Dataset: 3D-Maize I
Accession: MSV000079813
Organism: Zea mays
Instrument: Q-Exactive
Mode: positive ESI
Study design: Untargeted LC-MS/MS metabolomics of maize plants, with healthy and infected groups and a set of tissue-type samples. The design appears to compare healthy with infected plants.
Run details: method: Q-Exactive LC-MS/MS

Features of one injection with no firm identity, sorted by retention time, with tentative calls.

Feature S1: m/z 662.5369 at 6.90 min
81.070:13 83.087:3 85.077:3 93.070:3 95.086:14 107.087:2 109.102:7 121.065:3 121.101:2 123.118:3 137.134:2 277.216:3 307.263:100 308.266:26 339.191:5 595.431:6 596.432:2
By mass alone: 109.102 C8H13+, 95.086 C7H11+, 81.070 C6H9+.

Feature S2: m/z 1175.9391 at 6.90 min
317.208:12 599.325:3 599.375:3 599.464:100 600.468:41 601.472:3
Ion formula C72H128NaO10+; adduct and structure open. Another ion of the same compound would help confirm this. Some main peaks are unassigned, so the spectrum may be mixed.

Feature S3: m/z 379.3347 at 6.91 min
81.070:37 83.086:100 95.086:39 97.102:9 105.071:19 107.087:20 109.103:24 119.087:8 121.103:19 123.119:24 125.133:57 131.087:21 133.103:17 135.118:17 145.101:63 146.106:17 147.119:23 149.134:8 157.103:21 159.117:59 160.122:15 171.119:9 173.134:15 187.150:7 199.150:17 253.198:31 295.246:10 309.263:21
By mass alone: 159.117 C12H15+, 145.101 C11H13+, 125.133 C9H17+, 97.102 C7H13+, 95.086 C7H11+, 83.086 C6H11+, 81.070 C6H9+. Tentative formulas, best first: C28H43+ (42% of fragment height).
